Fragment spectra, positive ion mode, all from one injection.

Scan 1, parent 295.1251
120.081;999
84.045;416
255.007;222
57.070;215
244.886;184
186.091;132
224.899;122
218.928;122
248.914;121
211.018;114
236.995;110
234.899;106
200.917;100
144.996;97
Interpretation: Tentatively Glutamylphenylalanine, NC(CCC(=O)NC(Cc1ccccc1)C(=O)O)C(=O)O (C14H18N2O5, [M+H]+). This scan alone may not settle the call. tR 3.0 min.
Peaks:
- 57.070 = C4H9+
- 84.045 = C4H6NO+
- 120.081 = C8H10N+
- 186.091 = C12H12NO+
Structure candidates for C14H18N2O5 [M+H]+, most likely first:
- Glutamylphenylalanine, NC(CCC(=O)NC(Cc1ccccc1)C(=O)O)C(=O)O, p=51%
- not listed, p=49%

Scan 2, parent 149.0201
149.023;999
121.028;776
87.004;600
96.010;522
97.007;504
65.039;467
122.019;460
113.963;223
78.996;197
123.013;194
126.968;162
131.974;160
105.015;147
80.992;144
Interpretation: Composition C8H5O3+; not identified further. Some main peaks are unassigned, so the spectrum may be mixed. tR 3.7 min.

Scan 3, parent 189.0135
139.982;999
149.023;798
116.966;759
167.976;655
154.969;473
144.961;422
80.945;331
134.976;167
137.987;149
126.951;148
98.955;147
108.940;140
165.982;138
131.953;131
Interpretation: Reads as inorganic or metal-containing ion. tR 3.7 min.

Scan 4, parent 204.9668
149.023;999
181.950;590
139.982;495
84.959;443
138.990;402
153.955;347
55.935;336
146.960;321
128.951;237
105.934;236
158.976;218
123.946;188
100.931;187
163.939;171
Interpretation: Reads as inorganic or metal-containing ion. tR 5.0 min.

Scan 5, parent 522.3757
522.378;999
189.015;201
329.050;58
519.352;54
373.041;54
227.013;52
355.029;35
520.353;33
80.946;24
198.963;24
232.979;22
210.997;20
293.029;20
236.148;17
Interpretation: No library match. No formula scored well. tR 8.3 min.

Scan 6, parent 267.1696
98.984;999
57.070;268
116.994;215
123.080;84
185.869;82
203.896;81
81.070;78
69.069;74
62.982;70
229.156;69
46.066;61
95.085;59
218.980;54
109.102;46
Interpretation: Likely formula C12H27O4P ([M+H]+, ion C12H28O4P+). tR 8.5 min.
Peaks:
- 57.070 = C4H9+
- 69.069 = C5H9+
- 81.070 = C6H9+
- 95.085 = C7H11+
- 98.984 = H4O4P+
- 109.102 = C8H13+
- 123.080 = C8H11O+
Structure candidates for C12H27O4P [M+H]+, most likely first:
- Tributyl phosphate, CCCCOP(=O)(OCCCC)OCCCC, p=7%
- 2-ethylhexyl 2-methylpropyl hydrogen phosphate, CCCCC(CC)COP(=O)(O)OCC(C)C, p=4%
- Triisobutyl phosphate, CC(C)COP(=O)(OCC(C)C)OCC(C)C, p=4%
- not listed, p=85%

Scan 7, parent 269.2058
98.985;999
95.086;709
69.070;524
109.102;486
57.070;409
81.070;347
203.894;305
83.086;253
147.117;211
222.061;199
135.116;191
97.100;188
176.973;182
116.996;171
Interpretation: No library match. No formula scored well. Low-mass fragments fit 135.116 C10H15+, 109.102 C8H13+, 97.100 C7H13+, 95.086 C7H11+, 83.086 C6H11+, 81.070 C6H9+, 69.070 C5H9+, 57.070 C4H9+. tR 8.6 min.

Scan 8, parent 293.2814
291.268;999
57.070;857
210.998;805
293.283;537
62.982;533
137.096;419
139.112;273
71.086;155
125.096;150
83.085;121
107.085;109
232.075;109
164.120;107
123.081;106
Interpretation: Best ion formula, uncertain: C20H37O+. tR 10.2 min.

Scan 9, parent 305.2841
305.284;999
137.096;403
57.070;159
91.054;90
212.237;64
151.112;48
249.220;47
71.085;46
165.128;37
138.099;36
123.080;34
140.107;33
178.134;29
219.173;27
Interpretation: Best ion formula, uncertain: C21H37O+. tR 13.9 min.
Peaks:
- 57.070 = C4H9+
- 71.085 = C5H11+
- 91.054 = C7H7+
- 123.080 = C8H11O+
- 137.096 = C9H13O+
- 151.112 = C10H15O+
- 165.128 = C11H17O+
- 305.284 = C21H37O+ (precursor)

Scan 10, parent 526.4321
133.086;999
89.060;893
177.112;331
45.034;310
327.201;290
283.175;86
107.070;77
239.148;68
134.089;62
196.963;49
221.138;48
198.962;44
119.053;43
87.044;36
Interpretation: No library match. No formula scored well. Low-mass fragments fit 133.086 C6H13O3+, 107.070 C4H11O3+, 89.060 C4H9O2+, 45.034 C2H5O+. tR 14.9 min.

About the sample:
Sample origin: Taonia atomaria
Acquired on: LCMS-qTOF
Preparation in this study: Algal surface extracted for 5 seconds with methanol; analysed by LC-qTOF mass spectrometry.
Sample: extract: methanol, 5 s surface rinse; material: algal surface extract
Project: Taonia atomaria COHESION project surface extract
Accession: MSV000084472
